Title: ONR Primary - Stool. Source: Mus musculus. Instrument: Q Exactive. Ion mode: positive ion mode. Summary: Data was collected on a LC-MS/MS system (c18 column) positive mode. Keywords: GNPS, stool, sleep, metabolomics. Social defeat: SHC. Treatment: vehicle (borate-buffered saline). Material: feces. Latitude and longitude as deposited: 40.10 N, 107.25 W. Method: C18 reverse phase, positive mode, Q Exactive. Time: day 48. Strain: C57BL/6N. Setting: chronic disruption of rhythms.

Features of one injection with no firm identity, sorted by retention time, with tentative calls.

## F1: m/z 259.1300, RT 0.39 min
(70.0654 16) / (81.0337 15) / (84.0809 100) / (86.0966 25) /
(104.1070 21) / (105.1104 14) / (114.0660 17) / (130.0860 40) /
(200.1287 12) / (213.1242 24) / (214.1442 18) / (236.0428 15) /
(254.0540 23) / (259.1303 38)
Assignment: Losses from the precursor: CH2O2 to 213.1242. Low-mass fragments fit 130.0860 C6H12NO2+, 114.0660 C4H8N3O+, 104.1070 C5H14NO+, 86.0966 C5H12N+, 84.0809 C5H10N+, 81.0337 C5H5O+, 70.0654 C4H8N+. Possible markers: 104.1070 (choline), 86.0966 (leucine or isoleucine immonium), 84.0809 (lysine or pipecolate immonium). No confident formula. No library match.

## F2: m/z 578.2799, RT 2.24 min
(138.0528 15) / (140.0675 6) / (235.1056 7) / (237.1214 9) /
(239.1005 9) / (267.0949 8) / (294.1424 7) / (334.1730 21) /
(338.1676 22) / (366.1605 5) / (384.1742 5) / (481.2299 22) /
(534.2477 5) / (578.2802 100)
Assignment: C25H41N5NaO9+; most likely C25H41N5O9 as [M+Na]+. No structure assigned. Confidence 0.90.
Annotated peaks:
  138.0528 C5H9NNaO2+
  235.1056 C10H16N2NaO3+
  237.1214 C10H18N2NaO3+
  239.1005 C9H16N2NaO4+
  267.0949 C10H16N2NaO5+
  294.1424 C12H21N3NaO4+
  481.2299 C22H33N4O8+ (loss of C3H8NNaO)
  578.2802 C25H41N5NaO9+ (precursor)

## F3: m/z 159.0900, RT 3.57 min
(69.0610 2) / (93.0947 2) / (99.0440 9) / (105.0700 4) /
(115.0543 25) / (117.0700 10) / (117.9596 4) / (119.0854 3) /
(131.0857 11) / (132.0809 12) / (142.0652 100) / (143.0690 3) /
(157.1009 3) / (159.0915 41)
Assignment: C10H11N2+; most likely C10H10N2 as [M+H]+. No structure assigned. Confidence 0.90.
Annotated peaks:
  115.0543 C9H7+ (loss of CH4N2)
  117.0700 C9H9+ (loss of CH2N2)
  132.0809 C9H10N+ (loss of HCN)
  142.0652 C10H8N+ (loss of NH3)
  159.0915 C10H11N2+ (precursor)
Chance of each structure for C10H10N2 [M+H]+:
  1,8-Diaminonaphthalene, Nc1cccc2cccc(N)c12, p=21%
  1,5-Naphthalenediamine, Nc1cccc2c(N)cccc12, p=19%
  naphthalene-2,6-diamine, Nc1ccc2cc(N)ccc2c1, p=4%
  naphthalene-2,3-diamine, Nc1cc2ccccc2cc1N, p=4%
  something else, p=52%

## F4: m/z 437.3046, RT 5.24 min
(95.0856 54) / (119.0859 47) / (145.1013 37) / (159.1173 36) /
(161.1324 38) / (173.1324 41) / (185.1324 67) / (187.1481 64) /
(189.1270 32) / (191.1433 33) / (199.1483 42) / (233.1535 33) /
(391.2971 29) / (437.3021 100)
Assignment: Low-mass fragments fit 173.1324 C13H17+, 161.1324 C12H17+, 159.1173 C12H15+, 145.1013 C11H13+, 119.0859 C9H11+, 95.0856 C7H11+. No confident formula. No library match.

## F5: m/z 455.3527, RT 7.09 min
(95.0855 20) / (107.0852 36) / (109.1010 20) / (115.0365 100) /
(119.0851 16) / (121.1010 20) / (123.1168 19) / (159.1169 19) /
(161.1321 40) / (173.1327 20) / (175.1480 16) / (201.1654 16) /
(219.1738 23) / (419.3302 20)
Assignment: Composition C30H47O3+; not identified further. Likely class: Prenol lipids. Confidence 0.93.
Annotated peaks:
  95.0855 C7H11+
  107.0852 C8H11+
  109.1010 C8H13+
  119.0851 C9H11+
  121.1010 C9H13+
  123.1168 C9H15+
  159.1169 C12H15+
  161.1321 C12H17+
  173.1327 C13H17+
  175.1480 C13H19+
  219.1738 C15H23O+
  419.3302 C30H43O+ (loss of 2 H2O)
